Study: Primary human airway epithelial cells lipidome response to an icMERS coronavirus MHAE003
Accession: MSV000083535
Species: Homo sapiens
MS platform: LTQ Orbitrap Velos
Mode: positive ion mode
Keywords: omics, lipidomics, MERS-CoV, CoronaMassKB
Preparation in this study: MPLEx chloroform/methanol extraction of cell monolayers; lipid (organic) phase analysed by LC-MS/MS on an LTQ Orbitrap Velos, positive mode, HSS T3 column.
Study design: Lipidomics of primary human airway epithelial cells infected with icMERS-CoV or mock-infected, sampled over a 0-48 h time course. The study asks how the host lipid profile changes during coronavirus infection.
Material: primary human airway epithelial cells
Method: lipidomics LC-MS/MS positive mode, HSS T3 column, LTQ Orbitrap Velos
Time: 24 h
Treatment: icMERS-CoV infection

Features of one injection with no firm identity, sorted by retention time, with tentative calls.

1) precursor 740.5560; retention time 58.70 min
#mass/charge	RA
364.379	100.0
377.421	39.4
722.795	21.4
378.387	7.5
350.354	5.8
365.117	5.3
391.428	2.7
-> Composition C42H79NO7P+; not identified further. This scan alone may not settle the call. Some main peaks are unassigned, so the spectrum may be mixed.

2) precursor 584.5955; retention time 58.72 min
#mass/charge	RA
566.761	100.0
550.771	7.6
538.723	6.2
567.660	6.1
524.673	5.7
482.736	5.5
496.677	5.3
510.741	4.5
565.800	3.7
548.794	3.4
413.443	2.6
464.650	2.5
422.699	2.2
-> Tentative composition C37H78NO3+. This scan alone may not settle the call. Some main peaks are unassigned, so the spectrum may be mixed.

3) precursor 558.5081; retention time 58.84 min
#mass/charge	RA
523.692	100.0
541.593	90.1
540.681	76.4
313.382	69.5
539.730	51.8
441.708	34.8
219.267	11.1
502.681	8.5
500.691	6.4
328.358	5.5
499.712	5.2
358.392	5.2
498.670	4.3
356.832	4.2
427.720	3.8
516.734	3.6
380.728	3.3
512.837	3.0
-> Likely inorganic or metal-containing ion.

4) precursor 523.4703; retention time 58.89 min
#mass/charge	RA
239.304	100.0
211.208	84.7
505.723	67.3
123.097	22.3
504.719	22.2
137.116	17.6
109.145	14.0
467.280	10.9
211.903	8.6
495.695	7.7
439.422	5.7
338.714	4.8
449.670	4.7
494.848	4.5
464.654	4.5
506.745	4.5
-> Composition C33H63O4+; not identified further. This scan alone may not settle the call.

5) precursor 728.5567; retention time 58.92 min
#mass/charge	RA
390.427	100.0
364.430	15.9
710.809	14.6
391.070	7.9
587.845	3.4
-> Tentative composition C41H79NO7P+. Some main peaks are unassigned, so the spectrum may be mixed.

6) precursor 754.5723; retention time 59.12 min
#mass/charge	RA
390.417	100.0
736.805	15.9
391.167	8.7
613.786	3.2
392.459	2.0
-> Composition C43H81NO7P+; not identified further. This scan alone may not settle the call. Some main peaks are unassigned, so the spectrum may be mixed.

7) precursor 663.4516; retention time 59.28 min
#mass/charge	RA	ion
551.328	100.0	C34H48O4P+
495.265	98.2	C30H40O4P+
607.391	36.8	C38H56O4P+ loss of C4H8
439.204	12.8	C26H32O4P+
663.454	3.9	C42H64O4P+ (precursor)
-> [M+H]+ of C42H63O4P, probably Tris(2,4-di-tert-butylphenyl)phosphate, CC(C)(C)c1ccc(OP(=O)(Oc2ccc(C(C)(C)C)cc2C(C)(C)C)Oc2ccc(C(C)(C)C)cc2C(C)(C)C)c(C(C)(C)C)c1. Likely class: Organic phosphoric acids and derivatives.
Structure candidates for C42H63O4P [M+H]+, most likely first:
Tris(2,4-di-tert-butylphenyl)phosphate, CC(C)(C)c1ccc(OP(=O)(Oc2ccc(C(C)(C)C)cc2C(C)(C)C)Oc2ccc(C(C)(C)C)cc2C(C)(C)C)c(C(C)(C)C)c1 80%
tris(3,5-ditert-butylphenyl) phosphate, CC(C)(C)c1cc(OP(=O)(Oc2cc(C(C)(C)C)cc(C(C)(C)C)c2)Oc2cc(C(C)(C)C)cc(C(C)(C)C)c2)cc(C(C)(C)C)c1 4%
not listed 16%

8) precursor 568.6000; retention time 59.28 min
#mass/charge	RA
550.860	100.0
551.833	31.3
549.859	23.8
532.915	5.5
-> Composition C37H78NO2+; not identified further. This scan alone may not settle the call.

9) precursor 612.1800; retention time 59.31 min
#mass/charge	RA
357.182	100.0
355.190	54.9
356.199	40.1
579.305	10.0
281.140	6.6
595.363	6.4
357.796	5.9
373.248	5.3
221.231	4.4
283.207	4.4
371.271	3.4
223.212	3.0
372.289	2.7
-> Likely siloxane background ion. This scan alone may not settle the call.

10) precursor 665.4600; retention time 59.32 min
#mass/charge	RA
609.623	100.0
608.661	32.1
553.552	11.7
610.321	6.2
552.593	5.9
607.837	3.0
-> Tentative composition C42H64O4P+. The selected precursor is its M+2 isotope peak.

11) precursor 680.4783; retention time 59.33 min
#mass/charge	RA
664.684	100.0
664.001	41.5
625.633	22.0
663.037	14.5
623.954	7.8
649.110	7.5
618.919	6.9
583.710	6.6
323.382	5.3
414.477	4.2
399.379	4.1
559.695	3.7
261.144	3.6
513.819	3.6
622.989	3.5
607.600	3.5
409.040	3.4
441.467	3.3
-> Tentative composition C42H67NO4P+. This ion alone may not settle the call. Some main peaks are unassigned, so the spectrum may be mixed.

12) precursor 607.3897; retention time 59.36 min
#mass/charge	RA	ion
495.265	100.0	C30H40O4P+
439.203	33.1	C26H32O4P+
551.328	23.5	C34H48O4P+ loss of C4H8
383.140	4.8	C22H24O4P+
-> Likely formula C38H55O4P ([M+H]+, ion C38H56O4P+). Likely class: Organic phosphoric acids and derivatives.
Structure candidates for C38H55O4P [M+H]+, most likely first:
CC(C)(C)c1ccc(OP(=O)(Oc2ccc(C(C)(C)C)cc2C(C)(C)C)Oc2ccc(C(C)(C)C)cc2C(C)(C)C)cc1 (in silico) 16%
(2-tert-butylphenyl) bis(2,4-ditert-butylphenyl) phosphate, CC(C)(C)c1ccc(OP(=O)(Oc2ccccc2C(C)(C)C)Oc2ccc(C(C)(C)C)cc2C(C)(C)C)c(C(C)(C)C)c1 4%
not listed 80%

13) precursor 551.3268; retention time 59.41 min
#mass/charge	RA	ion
495.265	100.0	C30H40O4P+ loss of C4H8
439.203	75.4	C26H32O4P+
383.140	22.2	C22H24O4P+
551.328	5.8	C34H48O4P+ (precursor)
327.077	3.1
-> Likely formula C34H47O4P ([M+H]+, ion C34H48O4P+).
Structure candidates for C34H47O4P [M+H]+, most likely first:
bis(2,4-ditert-butylphenyl) phenyl phosphate, CC(C)(C)c1ccc(OP(=O)(Oc2ccccc2)Oc2ccc(C(C)(C)C)cc2C(C)(C)C)c(C(C)(C)C)c1 28%
CC(C)(C)c1ccc(OP(=O)(Oc2ccc(C(C)(C)C)cc2)Oc2ccc(C(C)(C)C)cc2C(C)(C)C)cc1 (in silico) 3%
not listed 69%

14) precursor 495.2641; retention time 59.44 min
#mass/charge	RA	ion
439.203	100.0	C26H32O4P+ loss of C4H8
495.265	87.1	C30H40O4P+ (precursor)
383.141	44.0	C22H24O4P+
327.078	9.5	C18H16O4P+
-> Tentatively tris(4-tert-butylphenyl) phosphate, CC(C)(C)c1ccc(OP(=O)(Oc2ccc(C(C)(C)C)cc2)Oc2ccc(C(C)(C)C)cc2)cc1 (C30H39O4P, [M+H]+). Likely class: Organic phosphoric acids and derivatives.
Structure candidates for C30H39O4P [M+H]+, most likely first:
tris(4-tert-butylphenyl) phosphate, CC(C)(C)c1ccc(OP(=O)(Oc2ccc(C(C)(C)C)cc2)Oc2ccc(C(C)(C)C)cc2)cc1 53%
Tris(tert-butylphenyl) phosphate, CC(C)(C)c1ccccc1OP(=O)(Oc1ccccc1C(C)(C)C)Oc1ccccc1C(C)(C)C 9%
tris[4-(2-methylpropyl)phenyl] phosphate, CC(C)Cc1ccc(OP(=O)(Oc2ccc(CC(C)C)cc2)Oc2ccc(CC(C)C)cc2)cc1 6%
not listed 32%

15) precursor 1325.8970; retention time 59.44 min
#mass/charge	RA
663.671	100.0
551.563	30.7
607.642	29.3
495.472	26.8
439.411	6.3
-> Tentative composition C84H127O8P2+. This ion alone may not settle the call. Some main peaks are unassigned, so the spectrum may be mixed.

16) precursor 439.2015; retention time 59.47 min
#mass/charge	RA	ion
383.140	100.0	C22H24O4P+ loss of C4H8
439.203	66.4	C26H32O4P+ (precursor)
327.078	58.5	C18H16O4P+
-> Likely formula C26H31O4P ([M+H]+, ion C26H32O4P+).
Structure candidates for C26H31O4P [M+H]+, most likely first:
bis(4-tert-butylphenyl) phenyl phosphate, CC(C)(C)c1ccc(OP(=O)(Oc2ccccc2)Oc2ccc(C(C)(C)C)cc2)cc1 30%
bis(2-tert-butylphenyl) phenyl phosphate, CC(C)(C)c1ccccc1OP(=O)(Oc1ccccc1)Oc1ccccc1C(C)(C)C 12%
(2,4-ditert-butylphenyl) diphenyl phosphate, CC(C)(C)c1ccc(OP(=O)(Oc2ccccc2)Oc2ccccc2)c(C(C)(C)C)c1 3%
not listed 55%

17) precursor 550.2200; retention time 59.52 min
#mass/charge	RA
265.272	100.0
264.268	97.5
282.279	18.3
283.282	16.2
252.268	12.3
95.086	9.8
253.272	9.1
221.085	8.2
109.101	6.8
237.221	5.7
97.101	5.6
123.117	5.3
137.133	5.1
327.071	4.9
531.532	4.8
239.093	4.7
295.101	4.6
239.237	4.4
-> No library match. No formula scored well. Fragments with one fitting formula: 137.133 C10H17+, 123.117 C9H15+, 109.101 C8H13+, 97.101 C7H13+, 95.086 C7H11+.

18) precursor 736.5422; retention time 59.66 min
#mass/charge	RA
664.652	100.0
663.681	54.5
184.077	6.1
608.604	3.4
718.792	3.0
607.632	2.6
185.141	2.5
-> Tentative composition C51H71NNaO+. This scan alone may not settle the call. Some main peaks are unassigned, so the spectrum may be mixed.

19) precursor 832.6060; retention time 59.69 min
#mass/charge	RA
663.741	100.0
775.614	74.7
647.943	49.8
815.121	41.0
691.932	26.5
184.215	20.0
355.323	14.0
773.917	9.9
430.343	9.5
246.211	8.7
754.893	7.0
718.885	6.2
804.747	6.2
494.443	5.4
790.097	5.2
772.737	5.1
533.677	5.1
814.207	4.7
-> Tentative composition C45H87NO10P+. This scan alone may not settle the call. Some main peaks are unassigned, so the spectrum may be mixed.

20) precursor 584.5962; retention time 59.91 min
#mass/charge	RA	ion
384.384	100.0	C24H50NO2+
338.378	34.5	C23H48N+
584.597	33.2	C37H78NO3+ (precursor)
412.415	10.0	C26H54NO2+
398.399	9.9	C25H52NO2+
296.331	8.8	C20H42N+
352.393	5.8	C24H50N+
566.587	5.5	C37H76NO2+ loss of H2O
550.591	4.3
267.268	3.6
103.099	3.1
299.318	3.0
328.320	2.8
366.406	2.7
300.326	2.7
426.431	2.6
356.352	2.3
312.325	2.3
-> Tentative composition C37H78NO3+.

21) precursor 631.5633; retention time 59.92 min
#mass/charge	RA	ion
631.564	100.0	C41H75O4+ (precursor)
264.269	78.4
95.086	49.5	C7H11+
265.271	42.3
109.101	35.9	C8H13+
97.101	33.1	C7H13+
121.101	26.1	C9H13+
135.117	25.4	C10H15+
293.284	17.4	C20H37O+
282.279	17.1
123.117	16.6	C9H15+
111.117	14.4	C8H15+
149.132	12.2	C11H17+
252.268	9.7
107.086	9.6	C8H11+
93.070	9.4	C7H9+
247.241	8.4	C18H31+
283.282	7.7
-> Tentative composition C41H75O4+. This scan alone may not settle the call.

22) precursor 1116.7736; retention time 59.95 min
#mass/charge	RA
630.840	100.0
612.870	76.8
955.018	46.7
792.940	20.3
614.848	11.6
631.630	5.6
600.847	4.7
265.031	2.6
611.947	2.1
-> Tentative composition C60H110NO17+. This scan alone may not settle the call. Some main peaks are unassigned, so the spectrum may be mixed.

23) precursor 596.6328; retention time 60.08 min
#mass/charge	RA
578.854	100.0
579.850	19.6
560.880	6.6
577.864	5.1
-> Likely inorganic or metal-containing ion.

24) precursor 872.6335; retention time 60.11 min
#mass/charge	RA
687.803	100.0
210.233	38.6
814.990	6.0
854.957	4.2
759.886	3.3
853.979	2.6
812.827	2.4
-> Tentative composition C48H91NO10P+. This scan alone may not settle the call. Some main peaks are unassigned, so the spectrum may be mixed.

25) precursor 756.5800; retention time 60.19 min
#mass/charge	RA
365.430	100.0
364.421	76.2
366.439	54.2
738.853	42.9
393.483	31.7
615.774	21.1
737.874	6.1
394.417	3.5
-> Tentative composition C43H81NO7P+. The selected precursor is its M+2 isotope peak.
